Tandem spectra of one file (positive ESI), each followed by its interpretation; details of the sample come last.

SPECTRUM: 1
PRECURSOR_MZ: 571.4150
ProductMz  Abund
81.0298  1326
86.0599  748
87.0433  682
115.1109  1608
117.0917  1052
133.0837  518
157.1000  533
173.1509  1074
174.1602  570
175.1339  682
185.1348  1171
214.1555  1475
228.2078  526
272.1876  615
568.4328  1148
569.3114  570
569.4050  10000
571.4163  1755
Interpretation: Fragments with one fitting formula: 174.1602 C8H20N3O+, 157.1000 C12H13+, 117.0917 C6H13O2+, 87.0433 C4H7O2+, 86.0599 C4H8NO+. Formula: undetermined. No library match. Observed at 8.5 min.

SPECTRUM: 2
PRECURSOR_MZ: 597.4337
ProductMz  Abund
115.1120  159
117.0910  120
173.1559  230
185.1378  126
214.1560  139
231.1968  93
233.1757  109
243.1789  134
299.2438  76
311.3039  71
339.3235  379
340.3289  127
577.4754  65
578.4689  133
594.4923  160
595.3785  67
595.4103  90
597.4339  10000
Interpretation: Ion formula probably C32H62NaO8+. Another ion of the same compound would help confirm this. Observed at 8.7 min.

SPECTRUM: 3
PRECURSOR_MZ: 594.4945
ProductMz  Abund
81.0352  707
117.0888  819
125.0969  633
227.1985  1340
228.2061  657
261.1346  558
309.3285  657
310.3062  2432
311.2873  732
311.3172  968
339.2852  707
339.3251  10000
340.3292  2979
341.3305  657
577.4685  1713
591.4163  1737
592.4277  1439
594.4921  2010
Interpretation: Ion formula probably C32H68NO8+. Another ion of the same compound would help confirm this. Some main peaks are unassigned, so the spectrum may be mixed. Observed at 8.7 min.

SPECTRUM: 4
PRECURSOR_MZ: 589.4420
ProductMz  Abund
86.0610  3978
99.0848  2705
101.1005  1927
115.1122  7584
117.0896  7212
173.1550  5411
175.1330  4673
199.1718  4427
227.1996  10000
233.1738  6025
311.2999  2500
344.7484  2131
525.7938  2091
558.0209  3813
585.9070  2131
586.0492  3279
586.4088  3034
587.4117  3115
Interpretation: Ion formula probably C36H61O6+. This scan alone may not settle the call. Observed at 8.7 min.

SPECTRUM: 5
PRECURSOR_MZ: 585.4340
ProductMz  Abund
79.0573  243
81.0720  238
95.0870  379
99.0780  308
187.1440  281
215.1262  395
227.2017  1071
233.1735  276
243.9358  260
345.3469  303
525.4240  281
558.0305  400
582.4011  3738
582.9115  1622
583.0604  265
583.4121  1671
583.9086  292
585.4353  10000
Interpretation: Ion formula probably C31H62NaO8+. This scan alone may not settle the call. Observed at 8.6 min.

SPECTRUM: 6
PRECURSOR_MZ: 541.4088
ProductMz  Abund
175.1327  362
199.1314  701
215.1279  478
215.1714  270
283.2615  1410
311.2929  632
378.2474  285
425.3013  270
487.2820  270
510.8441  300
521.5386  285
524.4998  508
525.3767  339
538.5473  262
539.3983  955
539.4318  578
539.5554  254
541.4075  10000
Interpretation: Ion formula probably C29H58NaO7+. Another ion of the same compound would help confirm this. Observed at 8.6 min.

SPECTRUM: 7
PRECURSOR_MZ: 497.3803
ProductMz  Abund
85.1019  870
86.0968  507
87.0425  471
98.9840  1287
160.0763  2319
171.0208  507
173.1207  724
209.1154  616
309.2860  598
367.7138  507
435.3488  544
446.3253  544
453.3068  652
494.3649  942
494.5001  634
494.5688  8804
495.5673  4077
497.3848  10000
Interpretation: Fragments with one fitting formula: 86.0968 C5H12N+, 85.1019 C6H13+. Formula: undetermined. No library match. Observed at 8.7 min.

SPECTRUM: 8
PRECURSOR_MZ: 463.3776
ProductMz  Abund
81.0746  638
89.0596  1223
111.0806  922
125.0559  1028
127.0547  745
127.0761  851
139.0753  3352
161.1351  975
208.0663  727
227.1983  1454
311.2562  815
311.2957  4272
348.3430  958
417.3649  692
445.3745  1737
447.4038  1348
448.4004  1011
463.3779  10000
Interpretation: Ion formula probably C29H51O4+. This scan alone may not settle the call. Observed at 8.5 min.

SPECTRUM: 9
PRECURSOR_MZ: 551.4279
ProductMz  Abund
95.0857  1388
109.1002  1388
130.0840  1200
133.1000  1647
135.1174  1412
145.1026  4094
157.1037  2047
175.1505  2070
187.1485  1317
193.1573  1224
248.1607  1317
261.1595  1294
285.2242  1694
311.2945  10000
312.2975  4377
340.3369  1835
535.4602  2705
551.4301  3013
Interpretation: The ion is C40H55O+. This scan alone may not settle the call. Some main peaks are unassigned, so the spectrum may be mixed. Observed at 8.5 min.

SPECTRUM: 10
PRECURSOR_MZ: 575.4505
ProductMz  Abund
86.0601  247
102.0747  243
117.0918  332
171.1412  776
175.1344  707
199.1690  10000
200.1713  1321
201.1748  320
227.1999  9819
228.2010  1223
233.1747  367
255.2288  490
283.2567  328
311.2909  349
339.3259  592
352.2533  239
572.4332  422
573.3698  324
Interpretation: Ion formula probably C32H63O8+. This scan alone may not settle the call. (p = 0.82). Observed at 8.7 min.
Peaks: m/z 199.1690 C12H23O2+; m/z 227.1999 C14H27O2+; m/z 339.3259 C22H43O2+

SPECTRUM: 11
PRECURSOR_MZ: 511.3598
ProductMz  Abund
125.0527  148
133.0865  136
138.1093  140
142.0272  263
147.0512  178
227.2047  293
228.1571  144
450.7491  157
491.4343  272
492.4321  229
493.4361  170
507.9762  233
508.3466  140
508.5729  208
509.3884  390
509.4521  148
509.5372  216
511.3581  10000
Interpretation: Ion formula probably C27H52NaO7+. Another ion of the same compound would help confirm this. Observed at 8.5 min.

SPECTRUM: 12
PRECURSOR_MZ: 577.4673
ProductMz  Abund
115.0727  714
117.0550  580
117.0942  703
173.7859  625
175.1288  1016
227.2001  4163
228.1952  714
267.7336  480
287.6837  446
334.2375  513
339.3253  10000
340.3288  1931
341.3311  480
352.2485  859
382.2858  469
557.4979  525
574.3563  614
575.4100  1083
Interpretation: Ion formula probably C32H65O8+. (p = 0.80). Observed at 8.7 min.
Peaks: m/z 117.0550 C5H9O3+; m/z 227.2001 C14H27O2+; m/z 339.3253 C22H43O2+

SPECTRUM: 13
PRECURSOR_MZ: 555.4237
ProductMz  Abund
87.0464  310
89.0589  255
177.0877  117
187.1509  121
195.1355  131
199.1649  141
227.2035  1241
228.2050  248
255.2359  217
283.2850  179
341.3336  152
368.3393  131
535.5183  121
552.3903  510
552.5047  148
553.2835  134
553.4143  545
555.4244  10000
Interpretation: Ion formula probably C30H60NaO7+. Observed at 8.7 min.

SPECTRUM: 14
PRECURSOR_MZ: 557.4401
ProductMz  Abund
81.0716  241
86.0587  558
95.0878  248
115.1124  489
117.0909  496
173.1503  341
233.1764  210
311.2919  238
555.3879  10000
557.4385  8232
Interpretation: Ion formula probably C30H62NaO7+. Another ion of the same compound would help confirm this. Observed at 8.5 min.

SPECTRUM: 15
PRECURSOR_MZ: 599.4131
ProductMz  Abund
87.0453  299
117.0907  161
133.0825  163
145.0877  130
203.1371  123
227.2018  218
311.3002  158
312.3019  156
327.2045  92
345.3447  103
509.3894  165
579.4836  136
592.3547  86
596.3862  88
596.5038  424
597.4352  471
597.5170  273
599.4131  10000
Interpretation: Ion formula probably C33H59O9+. This scan alone may not settle the call. Observed at 8.5 min.

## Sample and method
Organism: Homo sapiens
Mass spectrometer: maXis impact HD
Method: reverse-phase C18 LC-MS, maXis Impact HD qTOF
Material: stool (fecal swab)
Extract: 90% ethanol-water
Data set: American Gut Phase 1 - Metabolomics
